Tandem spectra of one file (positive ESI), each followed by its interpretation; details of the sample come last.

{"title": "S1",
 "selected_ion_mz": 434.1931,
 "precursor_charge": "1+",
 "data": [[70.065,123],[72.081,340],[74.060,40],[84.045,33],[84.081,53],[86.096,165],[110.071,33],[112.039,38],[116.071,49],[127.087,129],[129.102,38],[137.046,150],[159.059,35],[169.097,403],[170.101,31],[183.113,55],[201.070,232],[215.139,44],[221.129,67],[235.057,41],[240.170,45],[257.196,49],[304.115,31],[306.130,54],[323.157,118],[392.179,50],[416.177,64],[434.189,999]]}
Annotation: Fragments with one fitting formula: 116.071 C5H10NO2+, 112.039 C5H6NO2+, 86.096 C5H12N+, 84.081 C5H10N+, 84.045 C4H6NO+, 74.060 C3H8NO+, 72.081 C4H10N+, 70.065 C4H8N+. Often a marker: 86.096 (leucine or isoleucine immonium), 70.065 (proline immonium); isomers are possible. No confident formula. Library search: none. It comes off at 0.5 min.

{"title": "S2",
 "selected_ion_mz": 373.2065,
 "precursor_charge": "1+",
 "data": [[70.065,403,"C4H8N+"],[72.081,223,"C4H10N+"],[84.044,154,"C4H6NO+"],[84.081,110,"C5H10N+"],[86.096,999,"C5H12N+"],[87.055,84,"C3H7N2O+"],[101.071,99,"C4H9N2O+"],[102.055,63,"C4H8NO2+"],[110.071,77,"C5H8N3+"],[115.050,44,"C4H7N2O2+"],[129.103,145,"C6H13N2O+"],[130.050,246,"C5H8NO3+"],[132.102,53,"C6H14NO2+"],[143.118,71,"C7H15N2O+"],[147.077,438,"C5H11N2O3+"],[181.063,41],[187.072,42,"C7H11N2O4+ (C9H18N2O2 lost)"],[189.123,48,"C8H17N2O3+ (C8H12N2O3 lost)"],[199.181,139,"C11H23N2O+ (C5H6N2O5 lost)"],[200.140,111,"C9H18N3O2+ (C7H11NO4 lost)"],[201.127,60,"C14H17O+ (C2H12N4O5 lost)"],[215.139,146,"C10H19N2O3+ (C6H10N2O3 lost)"],[217.118,243,"C9H17N2O4+ (C7H12N2O2 lost)"],[226.083,60,"C9H12N3O4+ (C7H17NO2 lost)"],[227.176,43,"C12H23N2O2+ (C4H6N2O4 lost)"],[228.135,53,"C10H18N3O3+ (C6H11NO3 lost)"],[260.160,57,"C11H22N3O4+ (C5H7NO2 lost)"],[356.192,44]]}
Annotation: Ion C16H29N4O6+, likely [M+H]+ of C16H28N4O6; structure open. It comes off at 0.7 min.

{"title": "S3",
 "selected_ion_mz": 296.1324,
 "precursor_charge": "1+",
 "data": [[70.065,47,"C4H8N+"],[72.081,33],[84.045,20],[84.081,59,"C5H10N+"],[86.096,224,"C5H12N+"],[87.100,24],[120.081,58,"C8H10N+ (C4H8N4O4 lost)"],[122.071,37],[129.103,29],[130.086,25],[132.081,31],[136.076,31],[164.093,999,"C7H10N5+ (C5H8O4 lost)"],[165.097,83],[183.073,28],[234.111,46],[262.107,48],[280.117,53],[296.132,209,"precursor"]]}
Annotation: [M+H]+ of C12H17N5O4; a weak lead is N6,N6-Dimethyladenosine, CN(C)c1ncnc2c1ncn2C1OC(CO)C(O)C1O or something close to it. Class: Purine nucleosides. It comes off at 1.0 min.
Candidates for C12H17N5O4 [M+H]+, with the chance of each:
- n6-ethyladenosine, CCNc1ncnc2c1ncn2C1OC(CO)C(O)C1O, p=0.30
- N6,N6-Dimethyladenosine, CN(C)c1ncnc2c1ncn2C1OC(CO)C(O)C1O, p=0.07
- other, p=0.63

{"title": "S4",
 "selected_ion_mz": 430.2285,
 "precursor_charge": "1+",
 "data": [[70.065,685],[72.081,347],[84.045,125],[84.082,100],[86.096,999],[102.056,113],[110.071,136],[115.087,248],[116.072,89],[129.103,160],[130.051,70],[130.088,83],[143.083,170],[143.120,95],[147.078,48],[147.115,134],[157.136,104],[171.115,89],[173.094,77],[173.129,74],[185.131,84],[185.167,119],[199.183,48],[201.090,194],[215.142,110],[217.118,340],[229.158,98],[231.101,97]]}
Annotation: Fragments with one fitting formula: 115.087 C5H11N2O+, 102.056 C4H8NO2+, 86.096 C5H12N+, 84.082 C5H10N+, 84.045 C4H6NO+, 72.081 C4H10N+, 70.065 C4H8N+. Often a marker: 86.096 (leucine or isoleucine immonium), 70.065 (proline immonium); isomers are possible. No confident formula. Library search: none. It comes off at 1.4 min.

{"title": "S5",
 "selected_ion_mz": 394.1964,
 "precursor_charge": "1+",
 "data": [[70.065,70,"C4H8N+"],[72.081,677,"C4H10N+"],[74.060,104,"C3H8NO+"],[84.044,47,"C4H6NO+"],[84.081,52,"C5H10N+"],[86.096,260,"C5H12N+"],[116.071,60,"C5H10NO2+"],[119.081,42,"C4H11N2O2+"],[120.081,999,"C8H10N+"],[121.084,94],[129.102,74,"C6H13N2O+"],[136.076,225,"C8H10NO+"],[148.060,98,"C5H10NO4+"],[150.091,44,"C9H12NO+"],[165.054,47,"C9H9O3+"],[166.086,51,"C9H12NO2+"],[169.097,51,"C8H13N2O2+"],[182.082,86,"C9H12NO3+"],[187.108,73,"C8H15N2O3+"],[215.103,82,"C9H15N2O4+ (C10H13NO2 lost)"],[219.149,453,"C13H19N2O+ (C6H9NO5 lost)"],[220.152,72],[233.152,43],[247.145,126,"C14H19N2O2+ (C5H9NO4 lost)"],[249.160,71,"C14H21N2O2+ (C5H7NO4 lost)"],[275.160,48,"C12H23N2O5+ (C7H5NO lost)"],[295.128,65,"C14H19N2O5+ (C5H9NO lost)"],[309.180,94,"C16H25N2O4+ (C3H3NO2 lost)"]]}
Annotation: [M+H]+ of C19H27N3O6; a weak lead is Val-Phe-Glu, CC(C)C(N)C(=O)NC(Cc1ccccc1)C(=O)NC(CCC(=O)O)C(=O)O or something close to it. It comes off at 1.5 min.
Candidates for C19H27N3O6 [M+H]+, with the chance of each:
- Val-Phe-Glu, CC(C)C(N)C(=O)NC(Cc1ccccc1)C(=O)NC(CCC(=O)O)C(=O)O, p=0.54
- other, p=0.46

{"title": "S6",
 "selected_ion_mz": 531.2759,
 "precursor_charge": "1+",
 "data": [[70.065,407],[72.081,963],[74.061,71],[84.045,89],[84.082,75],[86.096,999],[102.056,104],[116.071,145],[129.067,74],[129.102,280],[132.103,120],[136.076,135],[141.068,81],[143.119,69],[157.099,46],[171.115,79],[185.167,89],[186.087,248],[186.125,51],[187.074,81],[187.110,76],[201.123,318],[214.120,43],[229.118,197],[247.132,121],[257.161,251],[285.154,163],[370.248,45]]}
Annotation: Fragments with one fitting formula: 143.119 C7H15N2O+, 116.071 C5H10NO2+, 102.056 C4H8NO2+, 86.096 C5H12N+, 84.082 C5H10N+, 84.045 C4H6NO+, 74.061 C3H8NO+, 72.081 C4H10N+, 70.065 C4H8N+. Often a marker: 86.096 (leucine or isoleucine immonium), 70.065 (proline immonium); isomers are possible. No confident formula. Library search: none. It comes off at 1.7 min.

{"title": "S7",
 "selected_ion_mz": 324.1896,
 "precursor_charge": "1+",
 "data": [[56.050,61,"C3H6N+"],[69.071,64,"C5H9+"],[70.065,436,"C4H8N+"],[72.081,310,"C4H10N+"],[74.061,62,"C3H8NO+"],[84.044,102,"C4H6NO+"],[84.081,208,"C5H10N+"],[86.096,999,"C5H12N+"],[87.101,59],[88.040,56,"C3H6NO2+"],[102.056,78,"C4H8NO2+"],[104.054,63],[110.071,129,"C5H8N3+"],[116.072,84],[120.067,58],[120.081,300,"C8H10N+"],[123.045,60],[129.102,100,"C6H13N2O+ (C8H14NNaO3 lost)"],[130.088,61],[132.104,59],[136.076,97,"C8H10NO+ (C6H17N2NaO3 lost)"],[147.115,64],[149.060,91,"C9H9O2+ (C5H18N3NaO2 lost)"],[154.086,114,"C8H12NO2+ (C6H15N2NaO2 lost)"],[157.136,72],[211.105,565,"C8H16N2NaO3+ (C6H11NO lost)"],[212.112,57],[324.189,971,"precursor"]]}
Annotation: Ion C14H27N3NaO4+, likely [M+Na]+ of C14H27N3O4; structure open. It comes off at 2.3 min.

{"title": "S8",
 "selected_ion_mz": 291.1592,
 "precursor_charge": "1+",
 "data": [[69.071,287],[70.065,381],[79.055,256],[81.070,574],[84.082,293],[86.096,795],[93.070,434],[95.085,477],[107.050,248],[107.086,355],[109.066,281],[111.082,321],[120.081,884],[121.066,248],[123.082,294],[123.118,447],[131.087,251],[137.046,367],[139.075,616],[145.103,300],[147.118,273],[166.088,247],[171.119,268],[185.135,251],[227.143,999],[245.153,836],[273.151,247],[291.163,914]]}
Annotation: Losses from the precursor: CH2O2 to 245.153, CH2O2 + H2O to 227.143. Fragments with one fitting formula: 120.081 C8H10N+, 107.086 C8H11+, 107.050 C7H7O+, 95.085 C7H11+, 93.070 C7H9+, 86.096 C5H12N+, 84.082 C5H10N+, 81.070 C6H9+, 79.055 C6H7+, 70.065 C4H8N+, 69.071 C5H9+. Often a marker: 120.081 (phenylalanine immonium), 86.096 (leucine or isoleucine immonium), 84.082 (lysine or pipecolate immonium); isomers are possible. No confident formula. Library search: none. It comes off at 2.9 min.

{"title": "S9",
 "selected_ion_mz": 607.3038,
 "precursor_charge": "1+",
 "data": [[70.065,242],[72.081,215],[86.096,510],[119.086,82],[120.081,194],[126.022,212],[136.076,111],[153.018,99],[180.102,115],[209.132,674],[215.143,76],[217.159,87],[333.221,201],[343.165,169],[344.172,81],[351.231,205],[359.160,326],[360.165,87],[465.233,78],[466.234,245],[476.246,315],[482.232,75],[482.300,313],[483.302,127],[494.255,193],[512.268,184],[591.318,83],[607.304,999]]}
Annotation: Fragments with one fitting formula: 120.081 C8H10N+, 119.086 C9H11+, 86.096 C5H12N+, 72.081 C4H10N+, 70.065 C4H8N+. Often a marker: 120.081 (phenylalanine immonium), 86.096 (leucine or isoleucine immonium), 70.065 (proline immonium); isomers are possible. No confident formula. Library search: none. It comes off at 3.1 min.

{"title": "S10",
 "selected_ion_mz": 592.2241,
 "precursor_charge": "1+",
 "data": [[70.065,73,"C4H8N+"],[72.081,89,"C4H10N+"],[86.096,227,"C5H12N+"],[119.086,82,"C9H11+"],[120.081,59,"C8H10N+"],[126.022,467,"C2H8NO3S+"],[157.101,49,"C12H13+"],[197.132,61,"C15H17+"],[199.148,68,"C15H19+"],[208.064,107,"C7H14NO4S+"],[209.133,999,"C16H17+"],[210.136,180],[225.164,52,"C17H21+"],[227.143,104,"C16H19O+"],[315.210,81,"C24H27+"],[317.225,56,"C24H29+"],[333.221,263,"C24H29O+"],[334.224,65],[335.236,179,"C24H31O+"],[351.232,208,"C24H31O2+"],[352.234,62],[353.247,192,"C24H33O2+"],[460.251,74,"C22H38NO9+ (C4H4OS2 lost)"],[468.312,112],[476.247,201,"C22H38NO10+ (C4H4S2 lost)"],[477.250,78],[478.262,314,"C22H40NO10+ (C4H2S2 lost)"],[496.273,62,"C26H42NO6S+ (O4S lost)"]]}
Annotation: Tentative composition C26H42NO10S2+. This ion alone may not settle the call. It comes off at 3.1 min.

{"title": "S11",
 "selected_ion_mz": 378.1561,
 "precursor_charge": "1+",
 "data": [[70.065,403,"C4H8N+"],[72.081,195,"C4H10N+"],[81.070,199,"C6H9+"],[86.096,472,"C5H12N+"],[93.071,144,"C7H9+"],[95.086,187,"C7H11+"],[107.086,176,"C8H11+"],[109.101,179,"C8H13+"],[119.087,130],[120.081,303,"C8H10N+"],[126.022,376,"C2H8NO3S+"],[133.103,132],[135.081,221,"C9H11O+"],[147.082,117],[149.098,117],[175.114,140,"C9H19OS+"],[191.143,869,"C13H19O+ (C3H9NO6S lost)"],[207.138,999,"C13H19O2+ (C3H9NO5S lost)"],[208.144,152],[217.122,281,"C14H17O2+ (C2H11NO5S lost)"],[220.067,130],[235.136,194,"C11H23O3S+ (C5H5NO4 lost)"],[254.106,147,"C9H20NO5S+ (C7H8O2 lost)"],[257.129,288],[285.128,131],[303.133,321,"C13H21NO7+•"],[342.137,477,"C16H24NO5S+ (2 H2O lost)"],[360.154,149]]}
Annotation: Tentative composition C16H28NO7S+. It comes off at 3.1 min.

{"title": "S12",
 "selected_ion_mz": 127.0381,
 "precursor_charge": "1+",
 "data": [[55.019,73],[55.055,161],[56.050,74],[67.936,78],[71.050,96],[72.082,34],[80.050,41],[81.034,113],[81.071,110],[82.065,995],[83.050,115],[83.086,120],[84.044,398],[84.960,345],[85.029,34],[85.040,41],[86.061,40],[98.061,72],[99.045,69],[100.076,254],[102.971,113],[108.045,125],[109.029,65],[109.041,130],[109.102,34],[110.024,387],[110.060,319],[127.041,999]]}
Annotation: Fragments with one fitting formula: 109.029 C6H5O2+, 99.045 C5H7O2+, 83.050 C5H7O+, 81.034 C5H5O+, 71.050 C4H7O+, 55.055 C4H7+, 55.019 C3H3O+. No confident formula. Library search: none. It comes off at 3.4 min.

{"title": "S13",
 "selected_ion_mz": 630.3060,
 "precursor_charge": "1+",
 "data": [[70.065,367,"C4H8N+"],[72.081,590,"C4H10N+"],[74.061,87,"C3H8NO+"],[84.081,75,"C5H10N+"],[86.096,999,"C5H12N+"],[101.072,75,"C4H9N2O+"],[120.082,325],[123.045,74],[126.023,230],[134.046,83,"C4H8NO4+"],[136.077,105],[137.061,157],[143.119,97],[173.132,74,"C13H17+"],[180.104,96,"C7H18NO2S+"],[187.144,360,"C9H19N2O2+"],[208.067,84],[209.135,79,"C13H21S+"],[227.146,81,"C13H23OS+"],[319.248,257],[337.253,353],[338.258,102],[462.267,802,"C22H40NO9+ (C4H12N2OS2 lost)"],[463.278,173],[480.287,231,"C25H42N3O4S+ (CH10O6S lost)"],[498.297,182],[499.297,83,"C23H47O9S+ (C3H5N3OS lost)"],[516.311,78]]}
Annotation: Tentative composition C26H52N3O10S2+. This ion alone may not settle the call. It comes off at 3.4 min.

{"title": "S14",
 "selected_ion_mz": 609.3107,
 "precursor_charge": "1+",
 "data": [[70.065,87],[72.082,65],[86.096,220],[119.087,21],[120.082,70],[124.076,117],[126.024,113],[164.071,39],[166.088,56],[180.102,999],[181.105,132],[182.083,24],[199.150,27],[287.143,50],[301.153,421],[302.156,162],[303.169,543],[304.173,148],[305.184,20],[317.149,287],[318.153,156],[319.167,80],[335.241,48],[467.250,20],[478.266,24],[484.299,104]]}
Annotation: Fragments with one fitting formula: 86.096 C5H12N+, 72.082 C4H10N+, 70.065 C4H8N+. Often a marker: 86.096 (leucine or isoleucine immonium); isomers are possible. No confident formula. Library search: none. It comes off at 3.5 min.

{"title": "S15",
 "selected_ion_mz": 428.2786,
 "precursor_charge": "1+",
 "data": [[81.070,111,"C6H9+"],[86.096,65,"C5H12N+"],[93.070,76,"C7H9+"],[95.085,143,"C7H11+"],[105.071,54,"C8H9+"],[107.049,80,"C7H7O+"],[107.086,96,"C8H11+"],[109.101,95,"C8H13+"],[119.086,77,"C9H11+"],[121.101,78,"C9H13+"],[133.067,57],[133.101,80,"C10H13+"],[135.117,85,"C10H15+"],[145.101,82,"C11H13+"],[147.117,94,"C11H15+"],[157.103,67],[159.117,94,"C12H15+"],[161.135,54],[171.117,62,"C13H15+"],[199.151,57],[251.183,49],[253.195,62,"C19H25+ (C7H13NO4 lost)"],[295.231,45,"C21H29N+•"],[356.266,89],[374.277,86],[393.280,90],[411.289,189],[428.279,999,"precursor"]]}
Annotation: Tentative composition C26H38NO4+. This ion alone may not settle the call. It comes off at 3.8 min.

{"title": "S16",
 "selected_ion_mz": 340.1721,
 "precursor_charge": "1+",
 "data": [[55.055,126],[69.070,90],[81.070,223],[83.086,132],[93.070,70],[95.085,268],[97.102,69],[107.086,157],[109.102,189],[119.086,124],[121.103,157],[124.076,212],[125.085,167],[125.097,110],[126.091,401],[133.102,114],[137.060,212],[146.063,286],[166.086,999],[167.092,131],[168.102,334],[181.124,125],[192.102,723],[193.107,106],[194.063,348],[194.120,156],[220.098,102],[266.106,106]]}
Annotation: Fragments with one fitting formula: 125.097 C8H13O+, 119.086 C9H11+, 109.102 C8H13+, 107.086 C8H11+, 97.102 C7H13+, 95.085 C7H11+, 93.070 C7H9+, 83.086 C6H11+, 81.070 C6H9+, 69.070 C5H9+, 55.055 C4H7+. No confident formula. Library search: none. It comes off at 3.8 min.

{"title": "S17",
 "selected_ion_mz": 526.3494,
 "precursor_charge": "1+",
 "data": [[70.066,72,"C4H8N+"],[72.082,93,"C4H10N+"],[81.070,118,"C6H9+"],[86.097,70,"C5H12N+"],[93.071,73,"C7H9+"],[95.086,147,"C7H11+"],[105.071,74,"C8H9+"],[107.087,97,"C8H11+"],[109.101,135,"C8H13+"],[118.086,107,"C5H12NO2+"],[119.087,59,"C9H11+"],[121.101,118,"C9H13+"],[126.024,86],[131.087,73],[133.103,89],[135.119,83],[145.103,82],[147.118,80],[149.134,56],[157.103,62],[159.119,133],[165.093,61],[173.135,72],[253.194,132],[395.293,215],[413.312,97],[473.320,104],[526.354,999,"precursor"]]}
Annotation: Tentative composition C30H49NNaO5+. This ion alone may not settle the call. It comes off at 4.0 min.

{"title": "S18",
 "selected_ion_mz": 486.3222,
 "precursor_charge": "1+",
 "data": [[69.071,81,"C5H9+"],[81.070,171,"C6H9+"],[82.066,70,"C5H8N+"],[83.086,93,"C6H11+"],[93.070,111,"C7H9+"],[95.085,229,"C7H11+"],[105.071,93],[107.086,161,"C8H11+"],[109.101,214,"C8H13+"],[111.082,87],[119.086,125,"C9H11+"],[121.101,138,"C9H13+"],[123.118,76],[128.071,130,"C6H10NO2+"],[133.101,141,"C10H13+"],[135.117,119,"C10H15+"],[145.103,88],[147.117,116,"C11H15+"],[149.096,138,"C10H13O+"],[149.135,76],[159.117,112,"C12H15+"],[161.133,98,"C12H17+"],[173.135,73],[183.119,86],[187.151,67],[468.321,84],[469.331,97],[486.320,999,"precursor"]]}
Annotation: Tentative composition C29H44NO5+. It comes off at 4.1 min.

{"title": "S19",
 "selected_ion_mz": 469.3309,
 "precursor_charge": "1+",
 "data": [[81.070,709,"C6H9+"],[93.070,410,"C7H9+"],[95.085,999,"C7H11+"],[105.070,374,"C8H9+"],[107.086,819,"C8H11+"],[109.101,730,"C8H13+"],[111.080,363,"C7H11O+"],[119.086,515,"C9H11+"],[121.101,723,"C9H13+"],[133.101,671,"C10H13+"],[135.117,698,"C10H15+"],[145.101,540,"C11H13+"],[147.117,571,"C11H15+"],[149.098,503],[149.133,602,"C11H17+"],[159.117,701,"C12H15+"],[161.132,546,"C12H17+"],[163.148,360,"C12H19+"],[173.133,514,"C13H17+"],[175.148,406,"C13H19+"],[185.132,457,"C14H17+"],[187.148,472,"C14H19+"],[189.164,368,"C14H21+"],[201.167,444],[351.304,822,"C26H39+ (C4H6O4 lost)"],[415.314,378],[433.313,557,"C30H41O2+ (2 H2O lost)"],[451.323,391,"C30H43O3+ (H2O lost)"]]}
Annotation: Ion C30H45O4+, likely [M+H]+ of C30H44O4; structure open. A better scan would help confirm this. It comes off at 4.6 min.

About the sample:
Source: Mus musculus
MS platform: Q-Exactive
Preparation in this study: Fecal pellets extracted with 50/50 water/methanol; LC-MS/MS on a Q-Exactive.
Run details: setting: In chamber; material: feces; dose: 4 weeks; cage: 10; latitude and longitude as deposited: 32.84 N, 117.26 W; time: collection 9; extract: 50/50 water/methanol; treatment: intermittent hypoxia (IHH); medium: high-fat diet; genotype: LDLR knockout
Title: Mouse Fecal Metabolites
